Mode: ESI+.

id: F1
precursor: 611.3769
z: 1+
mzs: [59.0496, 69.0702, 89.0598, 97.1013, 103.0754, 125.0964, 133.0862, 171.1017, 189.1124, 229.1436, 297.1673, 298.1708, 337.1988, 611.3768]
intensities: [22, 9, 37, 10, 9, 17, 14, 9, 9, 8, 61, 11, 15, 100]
annotation: ["C3H7O+", "C5H9+", "C4H9O2+", "C7H13+", "C5H11O2+", "C8H13O+", "C6H13O3+", "C9H15O3+", "C9H17O4+", "C12H21O4+", "C14H26NaO5+", null, "C17H30NaO5+", "C31H56NaO10+ (precursor)"]
Interpretation: Likely formula C31H56O10 ([M+Na]+, ion C31H56NaO10+). tR 5.7 min.

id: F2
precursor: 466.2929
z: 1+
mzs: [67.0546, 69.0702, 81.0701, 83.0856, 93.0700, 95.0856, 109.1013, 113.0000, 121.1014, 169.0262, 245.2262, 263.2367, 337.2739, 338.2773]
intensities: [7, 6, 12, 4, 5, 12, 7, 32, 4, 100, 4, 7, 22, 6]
annotation: ["C5H7+", "C5H9+", "C6H9+", "C6H11+", "C7H9+", "C7H11+", "C8H13+", "CH6O4P+", "C9H13+", "C4H10O5P+", "C18H29+", "C18H31O+", "C21H37O3+", null]
Interpretation: [M+NH4]+ of C22H41O7P; a weak lead is CCCCCC=CCC=CCCCCCCCC(=O)OCC(O)COP(=O)(O)OC or something close to it. Class: Glycerophospholipids. tR 5.7 min.
Candidates for C22H41O7P [M+NH4]+, with the chance of each: CCCCCC=CCC=CCCCCCCCC(=O)OCC(O)COP(=O)(O)OC 58%; something else 42%

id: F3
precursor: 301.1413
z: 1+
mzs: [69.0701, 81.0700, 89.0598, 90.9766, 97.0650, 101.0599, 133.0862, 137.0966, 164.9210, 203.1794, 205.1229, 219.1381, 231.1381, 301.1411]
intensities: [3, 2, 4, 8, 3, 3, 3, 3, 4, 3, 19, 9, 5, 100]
annotation: ["C5H9+", "C6H9+", null, null, "C6H9O+", "C5H9O2+", null, "C9H13O+", null, null, "C13H17O2+ (loss of C3H5NaO2)", "C14H19O2+ (loss of C2H3NaO2)", "C15H19O2+ (loss of CH3NaO2)", "C16H22NaO4+ (precursor)"]
Interpretation: Tentative composition C16H22NaO4+. A better scan would help confirm this. tR 5.7 min.
Candidates for C16H22O4 [M+Na]+, with the chance of each: CC1=CC(OC=C2C(=O)C(C(C)C)CCC2C)OC1=O 8%; [(E)-5-(2,6-dimethoxyphenyl)-3-methylpent-3-enyl] acetate, COc1cccc(OC)c1CC=C(C)CCOC(C)=O 3%; 2-[4-(4-methoxyphenyl)-2,2-dimethyloxan-4-yl]acetic acid, COc1ccc(C2(CC(=O)O)CCOC(C)(C)C2)cc1 3%; something else 86%

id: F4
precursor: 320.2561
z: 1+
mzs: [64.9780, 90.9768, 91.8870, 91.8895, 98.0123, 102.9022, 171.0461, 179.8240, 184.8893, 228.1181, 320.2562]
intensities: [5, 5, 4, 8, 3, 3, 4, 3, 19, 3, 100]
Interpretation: Tentative composition C18H35NNaO2+. Another ion of the same compound would help confirm this. tR 5.6 min.

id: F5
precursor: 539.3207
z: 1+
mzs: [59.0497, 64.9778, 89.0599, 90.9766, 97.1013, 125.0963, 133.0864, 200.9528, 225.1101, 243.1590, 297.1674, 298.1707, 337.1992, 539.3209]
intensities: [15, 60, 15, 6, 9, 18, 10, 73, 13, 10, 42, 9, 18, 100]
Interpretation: Fragments with one fitting formula: 133.0864 C6H13O3+, 125.0963 C8H13O+, 97.1013 C7H13+, 89.0599 C4H9O2+, 59.0497 C3H7O+. Often a marker: 89.0599 (polyethylene glycol unit); isomers are possible. tR 5.8 min.

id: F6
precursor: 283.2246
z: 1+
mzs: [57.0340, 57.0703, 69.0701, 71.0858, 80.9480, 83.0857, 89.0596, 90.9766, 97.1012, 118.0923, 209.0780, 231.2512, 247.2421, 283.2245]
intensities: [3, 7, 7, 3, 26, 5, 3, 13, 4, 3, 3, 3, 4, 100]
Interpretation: The ion is C15H32NaO3+. Another ion of the same compound would help confirm this. tR 5.7 min.

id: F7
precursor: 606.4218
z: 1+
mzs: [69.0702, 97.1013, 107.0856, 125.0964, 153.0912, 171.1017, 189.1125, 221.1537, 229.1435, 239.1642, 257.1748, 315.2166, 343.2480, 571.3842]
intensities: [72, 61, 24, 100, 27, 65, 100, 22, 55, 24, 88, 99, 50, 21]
annotation: ["C5H9+", "C7H13+", "C8H11+", "C8H13O+", "C9H13O2+", "C9H15O3+", "C9H17O4+", "C14H21O2+", "C12H21O4+", "C14H23O3+", "C14H25O4+", "C17H31O5+", "C19H35O5+", "C31H55O9+ (loss of H2O + NH3)"]
Interpretation: Likely formula C31H56O10 ([M+NH4]+, ion C31H60NO10+). tR 5.7 min.

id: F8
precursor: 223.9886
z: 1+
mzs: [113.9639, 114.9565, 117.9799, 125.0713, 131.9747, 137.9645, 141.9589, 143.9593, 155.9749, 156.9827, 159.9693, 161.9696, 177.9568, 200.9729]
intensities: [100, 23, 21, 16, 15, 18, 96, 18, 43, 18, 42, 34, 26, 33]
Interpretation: Reads as inorganic or metal-containing ion. tR 5.7 min.

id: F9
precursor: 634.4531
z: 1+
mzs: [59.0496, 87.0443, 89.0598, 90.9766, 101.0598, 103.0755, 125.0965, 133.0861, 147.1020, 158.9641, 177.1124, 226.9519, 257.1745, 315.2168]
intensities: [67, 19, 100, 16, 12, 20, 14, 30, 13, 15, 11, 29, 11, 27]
annotation: ["C3H7O+", "C4H7O2+", "C4H9O2+", null, "C5H9O2+", "C5H11O2+", "C8H13O+", "C6H13O3+", "C7H15O3+", null, "C8H17O4+", null, "C14H25O4+", "C17H31O5+"]
Interpretation: Likely formula C33H60O10 ([M+NH4]+, ion C33H64NO10+). tR 5.7 min.

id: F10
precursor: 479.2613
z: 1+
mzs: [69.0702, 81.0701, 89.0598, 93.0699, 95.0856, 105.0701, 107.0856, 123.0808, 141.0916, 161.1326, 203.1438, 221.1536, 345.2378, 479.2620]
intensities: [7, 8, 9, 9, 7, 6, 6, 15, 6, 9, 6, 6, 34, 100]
annotation: ["C5H9+", "C6H9+", "C4H9O2+", "C7H9+", "C7H11+", "C8H9+", "C8H11+", "C8H11O+", "C8H13O2+", "C12H17+", "C14H19O+", "C14H21O2+", null, "C24H40NaO8+ (precursor)"]
Interpretation: Tentative composition C24H40NaO8+. Another ion of the same compound would help confirm this. tR 5.8 min.

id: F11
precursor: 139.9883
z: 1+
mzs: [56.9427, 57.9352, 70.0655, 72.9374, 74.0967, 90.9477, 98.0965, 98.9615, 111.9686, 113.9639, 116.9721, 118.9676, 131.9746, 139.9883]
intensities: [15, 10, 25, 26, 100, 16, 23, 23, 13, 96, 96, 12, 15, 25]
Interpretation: Reads as inorganic or metal-containing ion. A better scan would help confirm this. tR 5.8 min.

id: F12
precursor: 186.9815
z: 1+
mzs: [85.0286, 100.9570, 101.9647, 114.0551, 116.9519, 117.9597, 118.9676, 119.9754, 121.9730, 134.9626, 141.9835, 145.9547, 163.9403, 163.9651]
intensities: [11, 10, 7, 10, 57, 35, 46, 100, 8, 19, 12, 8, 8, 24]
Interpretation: Reads as inorganic or metal-containing ion. tR 5.8 min.

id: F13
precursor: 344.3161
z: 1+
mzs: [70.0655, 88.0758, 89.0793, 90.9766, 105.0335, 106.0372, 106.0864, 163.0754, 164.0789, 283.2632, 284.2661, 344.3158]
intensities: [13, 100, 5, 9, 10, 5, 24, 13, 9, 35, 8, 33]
annotation: ["C4H8N+", "C4H10NO+", null, null, null, null, "C4H12NO2+", null, null, "C18H35O2+ (loss of C2H7NO)", null, "C20H42NO3+ (precursor)"]
Interpretation: [M+H]+ of C20H41NO3; a weak lead is N,N-bis(2-hydroxyethyl)hexadecanamide, CCCCCCCCCCCCCCCC(=O)N(CCO)CCO or something close to it. Class: Fatty Acyls. tR 5.6 min.
Candidates for C20H41NO3 [M+H]+, with the chance of each: N,N-bis(2-hydroxyethyl)hexadecanamide, CCCCCCCCCCCCCCCC(=O)N(CCO)CCO 54%; 2-(2-hydroxyethylamino)ethyl hexadecanoate, CCCCCCCCCCCCCCCC(=O)OCCNCCO (in silico) 4%; something else 42%

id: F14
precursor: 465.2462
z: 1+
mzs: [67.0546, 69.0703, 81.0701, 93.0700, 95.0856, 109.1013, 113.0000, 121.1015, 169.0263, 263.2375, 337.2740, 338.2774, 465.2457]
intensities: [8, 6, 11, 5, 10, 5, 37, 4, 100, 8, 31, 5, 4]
annotation: ["C5H7+", "C5H9+", "C6H9+", "C7H9+", "C7H11+", "C8H13+", null, "C9H13+", null, "C18H31O+", "C21H37O3+", null, "C23H38NaO8+ (precursor)"]
Interpretation: Tentative composition C23H38NaO8+. Another ion of the same compound would help confirm this. tR 5.7 min.

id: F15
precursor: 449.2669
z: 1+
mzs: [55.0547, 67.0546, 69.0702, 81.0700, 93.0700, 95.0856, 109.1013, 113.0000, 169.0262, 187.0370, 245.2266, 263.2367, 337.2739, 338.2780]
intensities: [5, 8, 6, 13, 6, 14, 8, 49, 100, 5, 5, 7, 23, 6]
annotation: ["C4H7+", "C5H7+", "C5H9+", "C6H9+", "C7H9+", "C7H11+", "C8H13+", "CH6O4P+", "C4H10O5P+", "C4H12O6P+", "C18H29+", "C18H31O+", "C21H37O3+", null]
Interpretation: [M+H]+ of C22H41O7P; a weak lead is CCCCCC=CCC=CCCCCCCCC(=O)OCC(O)COP(=O)(O)OC or something close to it. Class: Glycerophospholipids. tR 5.7 min.
Candidates for C22H41O7P [M+H]+, with the chance of each: CCCCCC=CCC=CCCCCCCCC(=O)OCC(O)COP(=O)(O)OC 43%; CCCCCC=CCC=CCCCCCCCC(=O)OC(CO)COP(=O)(O)OC (in silico) 5%; something else 52%

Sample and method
Organism or sample type: Homo sapiens
Instrument: Q Exactive
Study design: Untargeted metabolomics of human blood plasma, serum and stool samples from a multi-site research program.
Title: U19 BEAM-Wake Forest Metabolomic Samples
Tags: Serum, Plasma, Fecal
